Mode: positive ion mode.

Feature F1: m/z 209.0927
TOP | 120.081 [C8H10N+ phenylalanine immonium] 166.086 [C9H12NO2+]
MID | 121.085 135.081 [C9H11O+] 163.087 [C9H11N2O+] 167.090
LOW | 70.066 86.097 127.039 131.050 149.060 [C9H9O2+ (piece *C(Cc1ccccc1)C(=O)O)] 153.018 183.150
-> [M+H]+ of C10H12N2O3, probably N-carbamoylphenylalanine, NC(=O)NC(Cc1ccccc1)C(=O)O. Likely class: Carboxylic acids and derivatives. Estimated probability 0.75. tR 3.6 min.
Structure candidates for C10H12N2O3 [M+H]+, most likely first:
75% N-carbamoylphenylalanine, NC(=O)NC(Cc1ccccc1)C(=O)O
25% something else

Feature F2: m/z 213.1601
TOP | 86.097 [C5H12N+] 211.144 213.160 [C11H21N2O2+ precursor]
HIGH | 69.071 [C5H9+] 70.066 [C4H8N+] 72.082 [C4H10N+] 101.060 [C5H9O2+] 139.076 [C8H11O2+]
MID | 73.066 [C4H9O+] 87.045 [C4H7O2+] 87.101 98.061 [C5H8NO+] 101.024 111.045 [C6H7O2+] 114.092 [C6H12NO+] 115.039 129.055 140.144 [C9H18N+] 143.071 153.091 [C9H13O2+] 155.070 168.139 [C10H18NO+] 183.150 [C10H19N2O+] 185.165 [C10H21N2O+]
LOW | 83.050 88.076 93.071 [C7H9+] 100.076 [C5H10NO+] 109.029 111.081 125.060 127.039 140.079 181.086 184.153 197.081
-> Likely formula C11H20N2O2 ([M+H]+, ion C11H21N2O2+). Estimated probability 0.79. tR 3.6 min.
Structure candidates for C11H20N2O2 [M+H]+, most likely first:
12% 3-[(2S)-butan-2-yl]-6-propan-2-ylpiperazine-2,5-dione, CCC(C)C1NC(=O)C(C(C)C)NC1=O
88% something else

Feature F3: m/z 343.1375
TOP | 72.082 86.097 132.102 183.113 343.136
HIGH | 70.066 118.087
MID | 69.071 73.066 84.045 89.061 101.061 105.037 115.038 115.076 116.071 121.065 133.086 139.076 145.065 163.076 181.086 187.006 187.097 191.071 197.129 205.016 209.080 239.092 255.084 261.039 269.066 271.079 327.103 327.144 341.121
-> Precursor loses C6H10O5 to 181.086. Fragments with one fitting formula: 118.087 C5H12NO2+, 116.071 C5H10NO2+, 101.061 C5H9O2+, 89.061 C4H9O2+, 86.097 C5H12N+, 84.045 C4H6NO+, 73.066 C4H9O+, 72.082 C4H10N+, 70.066 C4H8N+, 69.071 C5H9+. No formula scored well. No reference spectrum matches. tR 3.6 min.

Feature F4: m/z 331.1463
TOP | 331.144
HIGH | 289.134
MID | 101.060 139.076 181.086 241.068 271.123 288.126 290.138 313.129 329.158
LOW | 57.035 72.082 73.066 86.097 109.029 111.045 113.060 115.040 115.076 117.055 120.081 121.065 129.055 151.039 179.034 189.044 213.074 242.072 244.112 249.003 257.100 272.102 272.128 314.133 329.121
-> Fragments with one fitting formula: 121.065 C8H9O+, 120.081 C8H10N+, 117.055 C5H9O3+, 113.060 C6H9O2+, 111.045 C6H7O2+, 109.029 C6H5O2+, 101.060 C5H9O2+, 86.097 C5H12N+, 73.066 C4H9O+, 72.082 C4H10N+. No formula scored well. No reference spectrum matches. tR 3.7 min.

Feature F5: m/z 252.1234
TOP | 136.076 [C8H10NO+ tyrosine immonium] 182.082 [C9H12NO3+ (piece *NC(Cc1ccc(O)cc1)C(=O)O)]
HIGH | 73.066 [C4H9O+ (piece *C(=O)CCC)] 121.029 [C7H5O2+] 145.050 [C6H9O4+] 146.061 [C9H8NO+] 151.039 [C8H7O3+] 165.055 [C9H9O3+ (piece *C(Cc1ccc(O)cc1)C(=O)O)] 174.055 [C10H8NO2+] 179.034 [C9H7O4+] 211.145 216.066 235.108
MID | 71.050 [C4H7O+ (piece *C(=O)CCC)] 86.097 [C5H12N+] 88.040 [C3H6NO2+] 94.066 [C6H8N+] 101.060 [C5H9O2+] 105.038 105.071 [C8H9+] 107.050 [C7H7O+ hydroxybenzyl] 121.065 [C8H9O+] 123.044 [C7H7O2+] 130.051 [C5H8NO3+] 131.071 [C6H11O3+] 137.080 158.045 [C6H8NO4+] 184.043 192.066 [C10H10NO3+] 195.063 198.055 206.117 [C12H16NO2+] 211.054 213.160 217.107 234.076
-> [M+H]+ of C13H17NO4, probably Tyr-C4:0, CCCC(=O)NC(Cc1ccc(O)cc1)C(=O)O. Likely class: Carboxylic acids and derivatives. Estimated probability 0.75. tR 3.7 min.
Structure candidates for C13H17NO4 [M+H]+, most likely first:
75% Tyr-C4:0, CCCC(=O)NC(Cc1ccc(O)cc1)C(=O)O
8% CC(C)C(=O)NC(Cc1ccc(O)cc1)C(=O)O
17% something else

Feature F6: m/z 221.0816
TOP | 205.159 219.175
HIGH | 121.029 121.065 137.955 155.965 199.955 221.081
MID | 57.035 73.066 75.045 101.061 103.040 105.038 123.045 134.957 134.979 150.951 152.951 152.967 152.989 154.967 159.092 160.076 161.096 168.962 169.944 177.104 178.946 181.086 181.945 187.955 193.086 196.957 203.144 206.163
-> Fragments with one fitting formula: 123.045 C7H7O2+, 103.040 C4H7O3+, 101.061 C5H9O2+, 75.045 C3H7O2+, 73.066 C4H9O+, 57.035 C3H5O+. No formula scored well. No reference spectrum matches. tR 3.7 min.

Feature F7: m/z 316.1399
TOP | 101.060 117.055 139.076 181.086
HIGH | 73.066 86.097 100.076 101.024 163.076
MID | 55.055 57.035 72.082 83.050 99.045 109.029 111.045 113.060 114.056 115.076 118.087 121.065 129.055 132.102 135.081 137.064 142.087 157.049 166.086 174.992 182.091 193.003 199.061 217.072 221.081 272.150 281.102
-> Precursor loses C8H13NO5 to 113.060. Tentative formulas, best first: C14H22NO7+ 0.63. If C14H22NO7+: main product ions: 281.102 C14H17O6+, 272.150 C13H22NO5+, 221.081 C12H13O4+, 217.072 C9H13O6+, 199.061 C9H11O5+, 181.086 C10H13O3+, 166.086 C9H12NO2+, 163.076 C10H11O2+, 139.076 C8H11O2+, 135.081 C9H11O+, 129.055 C6H9O3+, 121.065 C8H9O+, 117.055 C5H9O3+, 115.076 C6H11O2+, 113.060 C6H9O2+, 111.045 C6H7O2+, 109.029 C6H5O2+, 101.060 C5H9O2+, 101.024 C4H5O3+, 99.045 C5H7O2+, 83.050 C5H7O+, 73.066 C4H9O+, 57.035 C3H5O+, 55.055 C4H7+. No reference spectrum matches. tR 3.7 min.

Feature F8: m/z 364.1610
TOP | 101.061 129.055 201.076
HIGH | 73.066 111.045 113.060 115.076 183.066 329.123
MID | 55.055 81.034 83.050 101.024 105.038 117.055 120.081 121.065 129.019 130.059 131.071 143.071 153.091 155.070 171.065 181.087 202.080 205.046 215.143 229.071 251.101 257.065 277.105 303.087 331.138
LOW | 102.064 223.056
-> Fragments with one fitting formula: 120.081 C8H10N+, 117.055 C5H9O3+, 113.060 C6H9O2+, 101.061 C5H9O2+, 101.024 C4H5O3+, 83.050 C5H7O+, 81.034 C5H5O+, 73.066 C4H9O+, 55.055 C4H7+. No formula scored well. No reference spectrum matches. tR 3.7 min.

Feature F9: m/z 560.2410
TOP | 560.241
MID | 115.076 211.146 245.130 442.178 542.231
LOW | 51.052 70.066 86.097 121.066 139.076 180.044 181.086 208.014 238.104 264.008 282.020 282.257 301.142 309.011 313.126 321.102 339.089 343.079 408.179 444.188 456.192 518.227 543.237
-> Precursor loses H2O to 542.231. Fragments with one fitting formula: 121.066 C8H9O+, 115.076 C6H11O2+, 86.097 C5H12N+, 70.066 C4H8N+. No formula scored well. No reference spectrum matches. tR 3.7 min.

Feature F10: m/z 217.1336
TOP | 73.066 [C4H9O+] 145.050
HIGH | 101.060 117.055
MID | 55.055 [C4H7+] 57.035 [C3H5O+] 69.071 [C5H9+] 70.066 [C4H8N+] 71.014 74.069 83.086 [C6H11+] 86.097 [C5H12N+] 87.045 87.081 [C5H11O+] 89.024 99.045 101.024 111.045 113.060 115.039 120.081 [C8H10N+] 127.039 129.055 155.070 158.060 [C10H8NO+] 159.092 [C10H11N2+] 160.076 [C10H10NO+] 172.112 [C12H14N+] 177.103 [C10H13N2O+] 199.096 217.134 [C13H17N2O+ precursor]
LOW | 71.050 [C4H7O+] 75.045 83.050 101.097 [C6H13O+] 128.107
-> Best ion formula, uncertain: C13H17N2O+. The call may need more than this one scan. Estimated probability 0.75. tR 3.7 min.

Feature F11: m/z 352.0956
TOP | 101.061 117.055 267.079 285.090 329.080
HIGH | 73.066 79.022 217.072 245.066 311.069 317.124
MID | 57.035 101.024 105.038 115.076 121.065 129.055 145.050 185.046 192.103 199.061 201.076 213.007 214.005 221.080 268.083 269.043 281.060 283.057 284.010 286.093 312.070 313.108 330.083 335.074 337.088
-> Fragments with one fitting formula: 129.055 C6H9O3+, 117.055 C5H9O3+, 101.061 C5H9O2+, 101.024 C4H5O3+, 73.066 C4H9O+. No formula scored well. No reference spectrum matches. tR 3.7 min.

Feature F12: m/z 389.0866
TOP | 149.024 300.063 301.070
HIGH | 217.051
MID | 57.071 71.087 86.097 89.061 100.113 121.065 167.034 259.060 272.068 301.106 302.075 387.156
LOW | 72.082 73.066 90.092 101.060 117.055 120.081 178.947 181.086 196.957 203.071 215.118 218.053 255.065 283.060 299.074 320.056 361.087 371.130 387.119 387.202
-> Fragments with one fitting formula: 121.065 C8H9O+, 100.113 C6H14N+, 89.061 C4H9O2+, 86.097 C5H12N+, 71.087 C5H11+, 57.071 C4H9+. No formula scored well. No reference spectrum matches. tR 3.7 min.

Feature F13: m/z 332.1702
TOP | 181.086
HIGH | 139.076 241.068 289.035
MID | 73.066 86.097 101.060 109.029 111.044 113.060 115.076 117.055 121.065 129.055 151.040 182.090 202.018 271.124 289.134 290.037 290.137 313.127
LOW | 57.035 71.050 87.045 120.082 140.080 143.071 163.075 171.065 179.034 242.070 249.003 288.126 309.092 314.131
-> Fragments with one fitting formula: 117.055 C5H9O3+, 109.029 C6H5O2+, 101.060 C5H9O2+, 86.097 C5H12N+, 73.066 C4H9O+. No formula scored well. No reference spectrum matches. tR 3.8 min.

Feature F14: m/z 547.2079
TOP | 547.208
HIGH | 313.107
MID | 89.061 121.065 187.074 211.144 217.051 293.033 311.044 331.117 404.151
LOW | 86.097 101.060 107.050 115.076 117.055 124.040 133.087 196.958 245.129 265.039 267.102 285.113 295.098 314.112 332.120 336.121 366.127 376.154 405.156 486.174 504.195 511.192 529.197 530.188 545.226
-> Precursor loses H2O to 529.197. Tentative formulas, best first: C30H31N2O8+ 0.65. If right, neutral C30H30N2O8, [M+H]+. If C30H31N2O8+: main product ions: 529.197 C30H29N2O7+, 404.151 C24H22NO5+, 376.154 C23H22NO4+, 331.117 C18H19O6+, 313.107 C18H17O5+, 295.098 C18H15O4+, 285.113 C17H17O4+, 267.102 C17H15O3+, 245.129 C14H17N2O2+, 217.051 C12H9O4+, 211.144 C11H19N2O2+, 124.040 C6H6NO2+, 121.065 C8H9O+, 117.055 C5H9O3+, 115.076 C6H11O2+, 107.050 C7H7O+, 101.060 C5H9O2+, 86.097 C5H12N+. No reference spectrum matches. tR 3.8 min.

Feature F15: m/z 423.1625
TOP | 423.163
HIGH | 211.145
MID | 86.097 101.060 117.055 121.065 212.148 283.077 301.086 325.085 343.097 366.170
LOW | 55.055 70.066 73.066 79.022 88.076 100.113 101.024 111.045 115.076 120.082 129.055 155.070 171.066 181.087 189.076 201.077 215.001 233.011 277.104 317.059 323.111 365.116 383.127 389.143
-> Fragments with one fitting formula: 129.055 C6H9O3+, 121.065 C8H9O+, 117.055 C5H9O3+, 115.076 C6H11O2+, 101.060 C5H9O2+, 101.024 C4H5O3+, 86.097 C5H12N+, 73.066 C4H9O+, 70.066 C4H8N+. No formula scored well. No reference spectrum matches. tR 3.8 min.

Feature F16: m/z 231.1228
TOP | 73.066 [C4H9O+] 101.060 [C5H9O2+]
HIGH | 71.050 [C4H7O+] 99.045 [C5H7O2+] 113.060 [C6H9O2+] 117.055 [C5H9O3+] 159.065 [C7H11O4+] 171.102 [C9H15O3+]
MID | 74.069 83.086 [C6H11+] 85.066 [C5H9O+] 86.097 87.008 [C3H3O3+] 97.102 [C7H13+] 115.076 [C6H11O2+] 131.071 [C6H11O3+] 141.055 [C7H9O3+] 172.105 189.101 231.120
LOW | 55.055 69.071 [C5H9+] 83.050 84.082 85.029 87.045 89.024 101.024 102.064 105.019 109.029 111.081 [C7H11O+] 115.040 132.102 171.021 213.101
-> Best ion formula, uncertain: C11H19O5+. Estimated probability 0.79. tR 3.8 min.

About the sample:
Organism or sample type: Fusarium fujikuroi
MS platform: Q Exactive
Material: culture extract
Treatment: unconditioned medium control
Medium: low-nitrogen ICI medium (6 mM NH4NO3)
Project: Fusarium
Keywords: Co-Culture 10% ICI 100% ICI
